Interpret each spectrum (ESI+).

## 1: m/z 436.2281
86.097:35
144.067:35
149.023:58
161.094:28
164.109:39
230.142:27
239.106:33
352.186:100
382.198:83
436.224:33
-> Tentative composition C18H34N3O9+. A better scan would help confirm this. RT 1.2 min.
Peak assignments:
  m/z 86.097 C5H12N+
  m/z 144.067 C9H8N2+•
  m/z 149.023 C8H5O3+
  m/z 161.094 C9H11N3+•
  m/z 230.142 C14H18N2O+•
  m/z 352.186 C17H26N3O5+ loss of CH8O4
  m/z 382.198 C18H28N3O6+ loss of 3 H2O
  m/z 436.224 C18H34N3O9+ (precursor)

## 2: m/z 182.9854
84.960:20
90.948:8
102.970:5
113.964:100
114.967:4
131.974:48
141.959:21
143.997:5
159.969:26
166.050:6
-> Reads as inorganic or metal-containing ion. RT 1.2 min.

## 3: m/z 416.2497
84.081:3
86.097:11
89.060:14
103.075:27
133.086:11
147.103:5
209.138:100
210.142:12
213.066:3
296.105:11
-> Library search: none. No formula scored well. Fragments with one fitting formula: 89.060 C4H9O2+, 86.097 C5H12N+. RT 1.2 min.

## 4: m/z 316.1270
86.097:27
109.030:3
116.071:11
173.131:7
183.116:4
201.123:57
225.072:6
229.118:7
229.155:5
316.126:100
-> Tentatively Phe-Gln, NC(=O)CCC(NC(=O)C(N)Cc1ccccc1)C(=O)O or a related isomer (C14H19N3O4, [M+Na]+). This ion alone may not settle the call. RT 1.2 min.
Peak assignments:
  m/z 86.097 C5H12N+
  m/z 116.071 C5H10NO2+
  m/z 201.123 C9H17N2O3+
  m/z 229.118 C10H17N2O4+ loss of C4H2NNa
  m/z 316.126 C14H19N3NaO4+ (precursor)

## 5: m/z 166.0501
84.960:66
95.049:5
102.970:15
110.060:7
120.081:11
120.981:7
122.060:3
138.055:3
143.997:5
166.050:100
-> Likely calcium adduct ion: CaC2H12N3O3+. RT 1.2 min.

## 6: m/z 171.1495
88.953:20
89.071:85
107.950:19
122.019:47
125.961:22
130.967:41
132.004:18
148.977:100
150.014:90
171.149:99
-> Tentative composition C9H19N2O+. A better scan would help confirm this. Some main peaks are unassigned, so the spectrum may be mixed. RT 1.3 min.

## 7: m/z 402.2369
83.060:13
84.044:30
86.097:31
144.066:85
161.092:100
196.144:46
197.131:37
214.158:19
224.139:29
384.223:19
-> C17H32N5O6+; most likely C17H31N5O6 as [M+H]+. No structure assigned. A better scan would help confirm this. RT 1.3 min.
Peak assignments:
  m/z 83.060 C4H7N2+
  m/z 84.044 C4H6NO+
  m/z 86.097 C5H12N+
  m/z 144.066 C6H10NO3+
  m/z 161.092 C6H13N2O3+
  m/z 196.144 C10H18N3O+
  m/z 214.158 C15H20N+
  m/z 224.139 C11H18N3O2+
  m/z 384.223 C17H30N5O5+ loss of H2O
Ranked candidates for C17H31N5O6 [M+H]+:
  COC(=O)C(CCC(N)=O)NC(=O)C(CC(C)C)NC(=O)C(N)CCC(N)=O (in silico) (0.14)
  none of these (0.86)

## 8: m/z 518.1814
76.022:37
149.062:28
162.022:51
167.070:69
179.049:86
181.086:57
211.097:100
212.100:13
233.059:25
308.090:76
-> C21H32N3O10S+; most likely C21H31N3O10S as [M+H]+. No structure assigned. RT 1.3 min.
Peak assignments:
  m/z 76.022 C2H6NS+
  m/z 162.022 C5H8NO3S+
  m/z 167.070 C9H11O3+
  m/z 181.086 C10H13O3+
  m/z 211.097 C11H15O4+
Ranked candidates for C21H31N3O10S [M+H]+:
  COc1cc(C(CCO)SCC(NC(=O)CCC(N)C(=O)O)C(=O)NCC(=O)O)cc(OC)c1O (in silico) (0.22)
  none of these (0.78)

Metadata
Species: Zea mays
Mass spectrometer: Q-Exactive
Preparation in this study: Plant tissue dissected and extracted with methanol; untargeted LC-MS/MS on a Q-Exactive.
Extract: methanol
Treatment: untreated control
Material: corn plant tissue
Title: Corn-Bacillus Interaction V
Tags: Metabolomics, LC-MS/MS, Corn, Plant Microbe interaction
